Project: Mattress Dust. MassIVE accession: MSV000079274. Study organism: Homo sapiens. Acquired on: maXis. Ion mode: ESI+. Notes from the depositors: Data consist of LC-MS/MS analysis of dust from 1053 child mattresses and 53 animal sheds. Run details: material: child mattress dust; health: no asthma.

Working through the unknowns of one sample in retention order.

{"spectrum_id": "S1", "precursor_mz": 399.3570, "rt_sec": 467, "peakList": [[296.2934, 100, "C19H38NO+ loss of C4H9NO2"], [297.2977, 19], [357.1453, 3]]}
Result: [M+H]+ of C23H46N2O3; a weak lead is pendecamaine, CCCCCCCCCCCCCCCC(=O)NCCC[N+](C)(C)CC(=O)[O-] or something close to it.
Possible structures for C23H46N2O3 [M+H]+ (probability): pendecamaine, CCCCCCCCCCCCCCCC(=O)NCCC[N+](C)(C)CC(=O)[O-] (56%) | something else (44%)

{"spectrum_id": "S2", "precursor_mz": 372.3467, "rt_sec": 500, "peakList": [[283.2617, 100, "C18H35O2+ loss of C4H11NO"], [310.3096, 31, "C20H40NO+ loss of C2H6O2"], [284.2637, 17], [311.3102, 11], [372.3460, 8, "precursor"], [354.3375, 7, "C22H44NO2+ loss of H2O"], [285.2713, 5], [313.2708, 5, "C19H37O3+ loss of C3H9N"]]}
Result: Likely formula C22H45NO3 ([M+H]+, ion C22H46NO3+).
Possible structures for C22H46NO3 [M]+ (probability): 2-hexadecanoyloxyethyl-(2-hydroxyethyl)-dimethylazanium, CCCCCCCCCCCCCCCC(=O)OCC[N+](C)(C)CCO (11%) | something else (89%)

{"spectrum_id": "S3", "precursor_mz": 428.3723, "rt_sec": 500, "peakList": [[309.2773, 100, "C20H37O2+ loss of C5H13NO2"], [310.2813, 32], [428.3699, 17, "precursor"], [109.1020, 4]]}
Result: [M]+ of C25H50NO4; a weak lead is CCCCCCCCC=CCCCCCCCC(=O)OCC[N+](C)(CCO)CCO or something close to it.
Possible structures for C25H50NO4 [M]+ (probability): CCCCCCCCC=CCCCCCCCC(=O)OCC[N+](C)(CCO)CCO (59%) | something else (41%)

{"spectrum_id": "S4", "precursor_mz": 353.3506, "rt_sec": 512, "peakList": [[353.3517, 100, "precursor"], [216.2311, 8, "C13H30NO+ loss of C9H15N"], [309.3264, 5, "C20H41N2+ loss of C2H4O"], [230.1402, 4], [148.0865, 3]]}
Result: Composition C22H45N2O+; not identified further. A better scan would help confirm this.

{"spectrum_id": "S5", "precursor_mz": 427.3879, "rt_sec": 515, "peakList": [[324.3251, 100, "C21H42NO+ loss of C4H9NO2"], [325.3285, 26], [385.1763, 7], [326.3206, 2], [386.1742, 2]]}
Result: [M+H]+ of C25H50N2O3; a weak lead is carboxymethyl-dimethyl-[3-(octadecanoylamino)propyl]azanium, CCCCCCCCCCCCCCCCCC(=O)NCCC[N+](C)(C)CC(=O)[O-] or something close to it.
Possible structures for C25H50N2O3 [M+H]+ (probability): carboxymethyl-dimethyl-[3-(octadecanoylamino)propyl]azanium, CCCCCCCCCCCCCCCCCC(=O)NCCC[N+](C)(C)CC(=O)[O-] (61%) | CC(C)CCCCCCCCCCCCCCC(=O)NCCC[N+](C)(C)CC(=O)[O-] (4%) | something else (35%)

{"spectrum_id": "S6", "precursor_mz": 430.3880, "rt_sec": 532, "peakList": [[311.2935, 100, "C20H39O2+ loss of C5H13NO2"], [312.2974, 29], [430.3874, 7, "precursor"], [313.2997, 4]]}
Result: [M]+ of C25H52NO4; a weak lead is bis(2-hydroxyethyl)-methyl-(2-octadecanoyloxyethyl)azanium, CCCCCCCCCCCCCCCCCC(=O)OCC[N+](C)(CCO)CCO or something close to it.
Possible structures (probability): bis(2-hydroxyethyl)-methyl-(2-octadecanoyloxyethyl)azanium, CCCCCCCCCCCCCCCCCC(=O)OCC[N+](C)(CCO)CCO as [M]+ (62%) | 2-(2-prop-2-enoxyethoxy)ethyl octadecanoate, C=CCOCCOCCOC(=O)CCCCCCCCCCCCCCCCC as [M+NH4]+ (4%) | 2-[2-[2-(methylamino)ethoxy]ethoxy]ethyl octadecanoate, CCCCCCCCCCCCCCCCCC(=O)OCCOCCOCCNC as [M+H]+ (3%) | something else (31%)

{"spectrum_id": "S7", "precursor_mz": 400.3768, "rt_sec": 547, "peakList": [[311.2927, 100, "C20H39O2+ loss of C4H11NO"], [312.2959, 25], [400.3731, 12], [313.3009, 6], [341.3036, 4, "C21H41O3+ loss of C3H9N"]]}
Result: [M]+ of C24H50NO3; a weak lead is 2-hydroxyethyl-dimethyl-(2-octadecanoyloxyethyl)azanium, CCCCCCCCCCCCCCCCCC(=O)OCC[N+](C)(C)CCO or something close to it.
Possible structures for C24H50NO3 [M]+ (probability): 2-hydroxyethyl-dimethyl-(2-octadecanoyloxyethyl)azanium, CCCCCCCCCCCCCCCCCC(=O)OCC[N+](C)(C)CCO (59%) | something else (41%)

{"spectrum_id": "S8", "precursor_mz": 399.3071, "rt_sec": 556, "peakList": [[399.3066, 100, "precursor"], [311.2940, 14, "C20H39O2+ loss of CH5NaO3"], [312.2914, 4]]}
Result: [M+Na]+ of C21H44O5; a weak lead is 2-[2-[2-(2-tridecan-7-yloxyethoxy)ethoxy]ethoxy]ethanol, CCCCCCC(CCCCCC)OCCOCCOCCOCCO or something close to it. Class: Organooxygen compounds. This ion alone may not settle the call.

{"spectrum_id": "S9", "precursor_mz": 444.4036, "rt_sec": 563, "peakList": [[311.2932, 100, "C20H39O2+ loss of C6H15NO2"], [312.2957, 18], [444.4015, 12, "precursor"], [139.0322, 5]]}
Result: Best ion formula, uncertain: C26H54NO4+. A better scan would help confirm this.

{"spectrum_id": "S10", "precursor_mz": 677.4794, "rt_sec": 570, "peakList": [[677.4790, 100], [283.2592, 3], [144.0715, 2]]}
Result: Composition C34H70NaO11+; not identified further. This ion alone may not settle the call.

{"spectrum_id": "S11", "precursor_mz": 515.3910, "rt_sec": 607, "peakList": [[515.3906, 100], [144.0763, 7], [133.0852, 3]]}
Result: [M+Na]+ of C27H56O7; a weak lead is CCCCCCCCCCCCCCCOCCOCCOCCOCCOCCOCCO or something close to it. Class: Organooxygen compounds. This ion alone may not settle the call.

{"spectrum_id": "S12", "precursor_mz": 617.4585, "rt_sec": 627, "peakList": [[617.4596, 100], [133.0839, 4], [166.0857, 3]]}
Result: Likely formula C32H66O9 ([M+Na]+, ion C32H66NaO9+). This ion alone may not settle the call.

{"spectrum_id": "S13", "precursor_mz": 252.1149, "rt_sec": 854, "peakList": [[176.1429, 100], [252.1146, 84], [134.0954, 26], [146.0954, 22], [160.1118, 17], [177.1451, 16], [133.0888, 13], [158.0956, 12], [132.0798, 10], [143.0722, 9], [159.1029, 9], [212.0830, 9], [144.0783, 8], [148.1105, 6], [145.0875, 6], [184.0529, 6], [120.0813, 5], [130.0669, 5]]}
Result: Ranked ion formulas (unconfirmed): C14H19ClNO+ 0.43. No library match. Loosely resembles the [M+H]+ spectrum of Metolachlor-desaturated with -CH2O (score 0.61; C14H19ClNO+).

{"spectrum_id": "S14", "precursor_mz": 247.1662, "rt_sec": 854, "peakList": [[124.0871, 100, "C6H10N3+ loss of C6H9N3"], [148.0869, 46, "C8H10N3+ loss of C4H9N3"], [107.0598, 13, "C6H7N2+ loss of C6H12N4"], [165.1128, 13, "C8H13N4+ loss of C4H6N2"], [125.0905, 9], [189.1130, 5, "C10H13N4+ loss of C2H6N2"], [149.0875, 4], [230.1402, 3], [206.1365, 2]]}
Result: Best ion formula, uncertain: C12H19N6+.
